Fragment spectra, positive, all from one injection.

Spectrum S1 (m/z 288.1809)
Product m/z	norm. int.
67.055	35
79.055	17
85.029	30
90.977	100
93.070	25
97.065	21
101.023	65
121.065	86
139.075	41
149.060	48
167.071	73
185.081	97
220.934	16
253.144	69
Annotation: Ion C14H26NO5+, likely [M+NH4]+ of C14H22O5; structure open. Confidence 0.98. Elutes at 3.0 min.
Peaks:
- 253.144 C14H21O4+ (H2O + NH3 lost)
- 185.081 C9H13O4+
- 149.060 C9H9O2+
- 139.075 C8H11O2+
- 121.065 C8H9O+
- 101.023 C4H5O3+
- 97.065 C6H9O+
- 93.070 C7H9+
- 85.029 C4H5O2+
- 79.055 C6H7+
- 67.055 C5H7+

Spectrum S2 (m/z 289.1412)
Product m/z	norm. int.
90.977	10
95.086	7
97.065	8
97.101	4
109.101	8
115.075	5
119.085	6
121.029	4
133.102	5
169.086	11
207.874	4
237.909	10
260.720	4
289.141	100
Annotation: Ion C15H22NaO4+, likely [M+Na]+ of C15H22O4; structure open. This ion alone may not settle the call. Confidence 0.77. Elutes at 3.9 min.
Peaks:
- 289.141 C15H22NaO4+ precursor
- 169.086 C9H13O3+
- 133.102 C10H13+
- 121.029 C7H5O2+
- 119.085 C9H11+
- 115.075 C6H11O2+
- 109.101 C8H13+
- 97.101 C7H13+
- 97.065 C6H9O+
- 95.086 C7H11+

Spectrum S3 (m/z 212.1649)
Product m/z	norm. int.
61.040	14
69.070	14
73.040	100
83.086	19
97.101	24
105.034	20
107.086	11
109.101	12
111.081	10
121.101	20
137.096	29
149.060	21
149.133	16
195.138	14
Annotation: Ion C12H22NO2+, likely [M+NH4]+ of C12H18O2; structure open. Confidence 0.74. Elutes at 3.4 min.
Peaks:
- 195.138 C12H19O2+ (NH3 lost)
- 149.133 C11H17+ (CH5NO2 lost)
- 137.096 C9H13O+ (C3H9NO lost)
- 121.101 C9H13+ (C3H9NO2 lost)
- 111.081 C7H11O+
- 109.101 C8H13+
- 107.086 C8H11+
- 105.034 C7H5O+
- 97.101 C7H13+
- 83.086 C6H11+
- 69.070 C5H9+

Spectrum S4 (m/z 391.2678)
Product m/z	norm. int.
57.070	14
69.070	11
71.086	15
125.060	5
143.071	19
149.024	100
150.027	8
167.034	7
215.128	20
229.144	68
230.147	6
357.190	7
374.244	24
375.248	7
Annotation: Small ions: 143.071 C7H11O3+, 125.060 C7H9O2+, 71.086 C5H11+, 69.070 C5H9+. No formula scored well. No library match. Elutes at 3.8 min.

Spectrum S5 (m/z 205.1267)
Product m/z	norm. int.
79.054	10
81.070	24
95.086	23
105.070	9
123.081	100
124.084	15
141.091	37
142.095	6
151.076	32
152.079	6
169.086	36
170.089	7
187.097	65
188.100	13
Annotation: Ion C9H18NO4+, likely [M+NH4]+ of C9H14O4; structure open. What was isolated is the M+1 isotope of that ion. Confidence 0.92. Elutes at 2.3 min.

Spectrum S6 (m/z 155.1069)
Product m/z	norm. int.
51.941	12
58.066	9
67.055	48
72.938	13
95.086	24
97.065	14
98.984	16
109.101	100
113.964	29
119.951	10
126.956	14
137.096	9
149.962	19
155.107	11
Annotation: Ion C9H15O2+, likely [M+H]+ of C9H14O2; structure open. This scan alone may not settle the call. Confidence 0.72. Elutes at 3.0 min.
Peaks:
- 155.107 C9H15O2+ precursor
- 137.096 C9H13O+ (H2O lost)
- 109.101 C8H13+ (CH2O2 lost)
- 97.065 C6H9O+ (C3H6O lost)
- 95.086 C7H11+ (C2H4O2 lost)
- 67.055 C5H7+ (C4H8O2 lost)

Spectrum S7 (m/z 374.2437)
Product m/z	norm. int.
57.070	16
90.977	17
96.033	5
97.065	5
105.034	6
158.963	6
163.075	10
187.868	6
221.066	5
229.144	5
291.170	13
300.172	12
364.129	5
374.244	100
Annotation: Small ions: 97.065 C6H9O+, 57.070 C4H9+. No formula scored well. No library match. Elutes at 3.8 min.

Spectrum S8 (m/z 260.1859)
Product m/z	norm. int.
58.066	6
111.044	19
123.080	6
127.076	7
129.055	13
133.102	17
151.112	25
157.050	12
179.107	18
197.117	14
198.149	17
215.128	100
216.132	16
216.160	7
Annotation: Ion C13H26NO4+, likely [M+NH4]+ of C13H22O4; structure open. Confidence 0.74. Elutes at 2.9 min.
Peaks:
- 216.160 C11H22NO3+ (C2H4O lost)
- 215.128 C11H19O4+ (C2H7N lost)
- 198.149 C11H20NO2+ (C2H6O2 lost)
- 197.117 C11H17O3+ (C2H9NO lost)
- 179.107 C11H15O2+ (C2H11NO2 lost)
- 151.112 C10H15O+
- 133.102 C10H13+
- 129.055 C6H9O3+
- 127.076 C7H11O2+
- 123.080 C8H11O+
- 111.044 C6H7O2+

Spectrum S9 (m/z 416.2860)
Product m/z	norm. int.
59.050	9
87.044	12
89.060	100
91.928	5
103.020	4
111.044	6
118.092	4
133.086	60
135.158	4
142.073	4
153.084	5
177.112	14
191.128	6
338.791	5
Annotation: Tentatively OCCOCCOCCOCCCOCCCOCCOCCOCCO or a related isomer (C18H38O9, [M+NH4]+). Confidence 0.51. Elutes at 2.6 min.
Peaks:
- 191.128 C9H19O4+
- 177.112 C8H17O4+
- 133.086 C6H13O3+
- 111.044 C6H7O2+
- 89.060 C4H9O2+
- 87.044 C4H7O2+
- 59.050 C3H7O+

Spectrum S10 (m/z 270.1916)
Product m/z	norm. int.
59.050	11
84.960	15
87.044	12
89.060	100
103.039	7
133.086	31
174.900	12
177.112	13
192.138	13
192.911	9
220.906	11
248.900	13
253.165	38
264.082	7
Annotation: [M+NH4]+ of C11H24O6; best candidate, uncertain: 2,5,8,11,14-Pentaoxahexadecan-16-ol, COCCOCCOCCOCCOCCO. Class: Organooxygen compounds. Confidence 0.55. Elutes at 1.9 min.
Chance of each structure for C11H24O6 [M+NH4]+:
- 2,5,8,11,14-Pentaoxahexadecan-16-ol, COCCOCCOCCOCCOCCO, p=0.55
- OCCCOCCOCCOCCOCCO (in silico), p=0.03
- other, p=0.42
Peaks:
- 253.165 C11H25O6+ (NH3 lost)
- 177.112 C8H17O4+ (C3H11NO2 lost)
- 133.086 C6H13O3+
- 103.039 C4H7O3+
- 89.060 C4H9O2+
- 87.044 C4H7O2+
- 59.050 C3H7O+

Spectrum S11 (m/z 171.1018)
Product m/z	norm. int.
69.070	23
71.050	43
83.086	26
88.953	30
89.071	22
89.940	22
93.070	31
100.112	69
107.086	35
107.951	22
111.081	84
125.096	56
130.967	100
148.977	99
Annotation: Ion C9H15O3+, likely [M+H]+ of C9H14O3; structure open. Elutes at 2.2 min.

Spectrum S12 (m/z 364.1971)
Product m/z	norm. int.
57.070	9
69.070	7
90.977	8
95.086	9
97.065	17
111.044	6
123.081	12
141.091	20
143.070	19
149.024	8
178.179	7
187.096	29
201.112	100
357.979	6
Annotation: Ion C16H30NO8+, likely [M+NH4]+ of C16H26O8; structure open. This scan alone may not settle the call. Confidence 0.87. Elutes at 3.4 min.
Peaks:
- 201.112 C10H17O4+
- 187.096 C9H15O4+
- 149.024 C8H5O3+
- 143.070 C7H11O3+
- 141.091 C8H13O2+
- 123.081 C8H11O+
- 111.044 C6H7O2+
- 97.065 C6H9O+
- 95.086 C7H11+
- 69.070 C5H9+
- 57.070 C4H9+

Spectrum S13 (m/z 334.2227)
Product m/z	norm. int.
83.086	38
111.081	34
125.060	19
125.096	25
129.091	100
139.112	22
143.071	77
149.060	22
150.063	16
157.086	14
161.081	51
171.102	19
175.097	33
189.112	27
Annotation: Ion C16H32NO6+, likely [M+NH4]+ of C16H28O6; structure open. Confidence 0.87. Elutes at 4.0 min.
Peaks:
- 189.112 C9H17O4+
- 175.097 C8H15O4+
- 171.102 C9H15O3+
- 161.081 C7H13O4+
- 157.086 C8H13O3+
- 149.060 C9H9O2+
- 143.071 C7H11O3+
- 139.112 C9H15O+
- 129.091 C7H13O2+
- 125.096 C8H13O+
- 125.060 C7H9O2+
- 111.081 C7H11O+
- 83.086 C6H11+

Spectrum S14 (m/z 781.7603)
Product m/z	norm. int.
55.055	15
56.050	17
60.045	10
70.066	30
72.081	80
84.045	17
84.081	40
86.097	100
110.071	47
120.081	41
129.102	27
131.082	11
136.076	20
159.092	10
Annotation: Small ions: 159.092 C10H11N2+, 136.076 C8H10NO+, 131.082 C5H11N2O2+, 129.102 C6H13N2O+, 120.081 C8H10N+, 110.071 C5H8N3+, 86.097 C5H12N+, 84.081 C5H10N+, 84.045 C4H6NO+, 72.081 C4H10N+, 70.066 C4H8N+, 60.045 C2H6NO+, 56.050 C3H6N+. Commonly read as 136.076 (tyrosine immonium), 120.081 (phenylalanine immonium), 110.071 (histidine immonium), though other structures fit. No formula scored well. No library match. Elutes at 3.8 min.

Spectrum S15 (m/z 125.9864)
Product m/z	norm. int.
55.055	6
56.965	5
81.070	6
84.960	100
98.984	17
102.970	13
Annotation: Probably not a sample metabolite as such: calcium adduct ion, CaC3H4NO2+. Confidence 0.65. Elutes at 2.9 min.

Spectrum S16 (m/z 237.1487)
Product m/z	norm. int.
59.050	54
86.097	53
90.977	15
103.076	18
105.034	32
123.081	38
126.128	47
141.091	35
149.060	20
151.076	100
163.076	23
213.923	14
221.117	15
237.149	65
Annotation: Small ions: 151.076 C9H11O2+, 141.091 C8H13O2+, 126.128 C8H16N+, 123.081 C8H11O+, 103.076 C5H11O2+, 86.097 C5H12N+, 59.050 C3H7O+. Commonly read as 86.097 (leucine or isoleucine immonium), though other structures fit. No formula scored well. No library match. Elutes at 3.3 min.

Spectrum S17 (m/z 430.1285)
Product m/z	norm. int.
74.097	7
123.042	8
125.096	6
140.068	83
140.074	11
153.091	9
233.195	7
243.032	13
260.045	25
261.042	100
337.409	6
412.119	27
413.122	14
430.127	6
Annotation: Precursor loses H2O to 412.119. Small ions: 153.091 C9H13O2+, 125.096 C8H13O+, 74.097 C4H12N+. No formula scored well. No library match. Elutes at 2.9 min.

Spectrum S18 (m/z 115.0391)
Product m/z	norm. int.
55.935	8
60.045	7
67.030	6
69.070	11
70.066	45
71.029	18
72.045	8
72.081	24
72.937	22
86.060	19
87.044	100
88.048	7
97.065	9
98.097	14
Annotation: Precursor loses CO to 87.044. Small ions: 87.044 C4H7O2+, 67.030 C3H3N2+. No formula scored well. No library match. Elutes at 2.7 min.

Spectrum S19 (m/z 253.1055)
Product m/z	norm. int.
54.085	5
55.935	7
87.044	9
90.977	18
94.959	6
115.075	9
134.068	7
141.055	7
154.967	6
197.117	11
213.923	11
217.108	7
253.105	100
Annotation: Tentative composition C11H18NaO5+. This ion alone may not settle the call. Elutes at 2.1 min.

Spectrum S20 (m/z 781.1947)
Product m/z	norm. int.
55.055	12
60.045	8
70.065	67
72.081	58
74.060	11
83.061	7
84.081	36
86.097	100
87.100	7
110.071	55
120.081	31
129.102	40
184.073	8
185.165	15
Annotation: Small ions: 129.102 C6H13N2O+, 120.081 C8H10N+, 110.071 C5H8N3+, 86.097 C5H12N+, 84.081 C5H10N+, 83.061 C4H7N2+, 74.060 C3H8NO+, 72.081 C4H10N+, 70.065 C4H8N+, 60.045 C2H6NO+, 55.055 C4H7+. Commonly read as 120.081 (phenylalanine immonium), 110.071 (histidine immonium), 84.081 (lysine or pipecolate immonium), though other structures fit. No formula scored well. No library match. Elutes at 3.6 min.

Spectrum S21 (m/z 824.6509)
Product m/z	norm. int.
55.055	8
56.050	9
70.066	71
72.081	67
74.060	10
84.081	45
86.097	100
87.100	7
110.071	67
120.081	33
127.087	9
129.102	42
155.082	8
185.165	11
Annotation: Small ions: 155.082 C7H11N2O2+, 129.102 C6H13N2O+, 127.087 C6H11N2O+, 120.081 C8H10N+, 110.071 C5H8N3+, 86.097 C5H12N+, 84.081 C5H10N+, 74.060 C3H8NO+, 72.081 C4H10N+, 70.066 C4H8N+, 55.055 C4H7+. Commonly read as 120.081 (phenylalanine immonium), 110.071 (histidine immonium), 86.097 (leucine or isoleucine immonium), though other structures fit. No formula scored well. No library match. Elutes at 3.6 min.

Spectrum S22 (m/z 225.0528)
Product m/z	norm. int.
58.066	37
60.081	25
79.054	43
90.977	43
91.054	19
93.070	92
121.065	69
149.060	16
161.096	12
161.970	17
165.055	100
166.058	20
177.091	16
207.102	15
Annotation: Tentative composition C9H14KO4+. This ion alone may not settle the call. Elutes at 2.3 min.

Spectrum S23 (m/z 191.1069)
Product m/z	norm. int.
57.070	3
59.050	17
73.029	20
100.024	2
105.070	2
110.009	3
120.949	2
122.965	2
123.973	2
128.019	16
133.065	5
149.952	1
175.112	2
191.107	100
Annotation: Tentative composition C12H15O2+. Confidence 0.66. Elutes at 3.5 min.
Peaks:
- 191.107 C12H15O2+ precursor
- 133.065 C9H9O+ (C3H6O lost)
- 105.070 C8H9+ (C4H6O2 lost)
- 73.029 C3H5O2+
- 59.050 C3H7O+
- 57.070 C4H9+

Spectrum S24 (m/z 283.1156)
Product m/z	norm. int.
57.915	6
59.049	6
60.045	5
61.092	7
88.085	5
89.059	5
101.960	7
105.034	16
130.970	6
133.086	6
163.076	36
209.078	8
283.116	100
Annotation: Tentative composition C12H20NaO6+. Confidence 0.59. Elutes at 2.5 min.
Chance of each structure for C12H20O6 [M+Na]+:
- 1,2,3-tripropanoylglycerol, CCC(=O)OCC(COC(=O)CC)OC(=O)CC, p=0.19
- other, p=0.81
Peaks:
- 283.116 C12H20NaO6+ precursor
- 209.078 C9H14NaO4+ (C3H6O2 lost)
- 163.076 C10H11O2+
- 133.086 C6H13O3+
- 105.034 C7H5O+
- 89.059 C4H9O2+
- 59.049 C3H7O+

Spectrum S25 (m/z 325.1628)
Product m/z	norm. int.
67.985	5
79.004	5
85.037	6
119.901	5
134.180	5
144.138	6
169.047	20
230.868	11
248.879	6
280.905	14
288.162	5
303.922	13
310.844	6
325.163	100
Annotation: Tentative composition C15H26NaO6+. This scan alone may not settle the call. Elutes at 3.8 min.

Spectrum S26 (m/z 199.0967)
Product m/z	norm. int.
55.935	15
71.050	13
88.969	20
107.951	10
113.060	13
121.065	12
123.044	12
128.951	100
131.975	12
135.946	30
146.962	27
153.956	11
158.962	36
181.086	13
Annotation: Ion formula C10H15O4+; adduct and structure open. This scan alone may not settle the call. Some main peaks are unassigned, so the spectrum may be mixed. Elutes at 2.4 min.

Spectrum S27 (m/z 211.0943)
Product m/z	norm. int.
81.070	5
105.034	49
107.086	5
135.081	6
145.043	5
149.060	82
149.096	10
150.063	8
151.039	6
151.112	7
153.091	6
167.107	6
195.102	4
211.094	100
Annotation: Ion formula C9H16NaO4+; adduct and structure open. This ion alone may not settle the call. Elutes at 2.9 min.

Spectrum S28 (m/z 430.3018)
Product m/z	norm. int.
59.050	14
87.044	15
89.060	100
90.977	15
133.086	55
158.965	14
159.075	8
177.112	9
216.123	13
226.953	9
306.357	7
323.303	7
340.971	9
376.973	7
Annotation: Ion C19H44NO9+, likely [M+NH4]+ of C19H40O9; structure open. This scan alone may not settle the call. Confidence 0.91. Elutes at 2.8 min.
Peaks:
- 216.123 C10H18NO4+
- 177.112 C8H17O4+
- 133.086 C6H13O3+
- 89.060 C4H9O2+
- 87.044 C4H7O2+
- 59.050 C3H7O+

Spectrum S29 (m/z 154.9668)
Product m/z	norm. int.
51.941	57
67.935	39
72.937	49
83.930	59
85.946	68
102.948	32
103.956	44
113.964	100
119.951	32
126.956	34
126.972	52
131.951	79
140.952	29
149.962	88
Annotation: Reads as inorganic or metal-containing ion. Confidence 0.80. Elutes at 3.9 min.

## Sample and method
Organism: Mus musculus
Instrument: Q Exactive
Material: serum
Method: C18 positive mode DDA Q Exactive
Data set: Maternal Infant Mouse Antibiotics
Tags: antibiotics, milk
MassIVE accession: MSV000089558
